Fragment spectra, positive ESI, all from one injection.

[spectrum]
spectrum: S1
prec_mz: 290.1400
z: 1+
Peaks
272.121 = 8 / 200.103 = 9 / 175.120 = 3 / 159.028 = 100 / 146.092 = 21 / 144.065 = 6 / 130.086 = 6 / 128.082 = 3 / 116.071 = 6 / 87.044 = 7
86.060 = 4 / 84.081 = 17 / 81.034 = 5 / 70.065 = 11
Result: By mass alone: 144.065 C6H10NO3+, 130.086 C6H12NO2+, 116.071 C5H10NO2+, 87.044 C4H7O2+, 84.081 C5H10N+, 70.065 C4H8N+. Elutes at 0.3 min.

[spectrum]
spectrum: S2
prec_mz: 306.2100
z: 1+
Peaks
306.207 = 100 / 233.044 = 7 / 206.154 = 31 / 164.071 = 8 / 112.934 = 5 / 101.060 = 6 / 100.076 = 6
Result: Tentative formulas, best first: C15H32NO3S+ 0.20. By mass alone: 101.060 C5H9O2+, 100.076 C5H10NO+. Elutes at 3.0 min.

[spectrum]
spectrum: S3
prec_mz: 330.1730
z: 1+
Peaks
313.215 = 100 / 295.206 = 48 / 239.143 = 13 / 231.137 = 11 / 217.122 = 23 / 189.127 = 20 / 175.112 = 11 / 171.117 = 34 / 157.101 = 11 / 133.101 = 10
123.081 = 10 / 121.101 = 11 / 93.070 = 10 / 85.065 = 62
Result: By mass alone: 171.117 C13H15+, 157.101 C12H13+, 133.101 C10H13+, 123.081 C8H11O+, 121.101 C9H13+, 93.070 C7H9+, 85.065 C5H9O+. Elutes at 3.6 min.

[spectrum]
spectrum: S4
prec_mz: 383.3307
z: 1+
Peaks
383.331 = 100 (C27H43O+ precursor) / 255.211 = 8 (C19H27+ loss of C8H16O) / 241.195 = 10 (C18H25+ loss of C9H18O) / 227.180 = 8 (C17H23+ loss of C10H20O) / 213.165 = 8 (C16H21+ loss of C11H22O) / 161.132 = 7 (C12H17+) / 159.117 = 21 (C12H15+) / 147.118 = 7 (C11H15+) / 145.101 = 23 (C11H13+) / 133.101 = 10 (C10H13+)
107.086 = 7 (C8H11+) / 95.086 = 9 (C7H11+) / 81.070 = 11 (C6H9+) / 69.070 = 9 (C5H9+)
Result: The ion is C27H43O+. This scan alone may not settle the call. Estimated probability 0.98. Elutes at 6.0 min.
Chance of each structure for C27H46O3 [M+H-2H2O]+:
- cholest-5-ene-3beta,7alpha,26-triol, CC(CO)CCCC(C)C1CCC2C3C(O)C=C4CC(O)CCC4(C)C3CCC12C: 30%
- CC(CCCC(C)(C)O)C1(O)CCC2C3CC=C4CC(O)CCC4(C)C3CCC21C: 10%
- 16alpha,27-dihydroxycholesterol, CC(CO)CCCC(C)C1C(O)CC2C3CC=C4CC(O)CCC4(C)C3CCC21C: 6%
- CC(CO)CCCC(C)C1CC(O)C2C3CC=C4CC(O)CCC4(C)C3CCC12C: 6%
- 7alpha,25-dihydroxycholesterol, CC(CCCC(C)(C)O)C1CCC2C3C(O)C=C4CC(O)CCC4(C)C3CCC12C: 5%
- none of these: 43%

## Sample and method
Source: Rattus
MS platform: Q Exactive
Preparation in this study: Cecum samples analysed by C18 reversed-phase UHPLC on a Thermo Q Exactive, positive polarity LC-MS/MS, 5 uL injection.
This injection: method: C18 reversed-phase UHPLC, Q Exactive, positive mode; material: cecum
Project: SEED - Rat Cecum
Keywords: SEED, CMI, rat, cecum
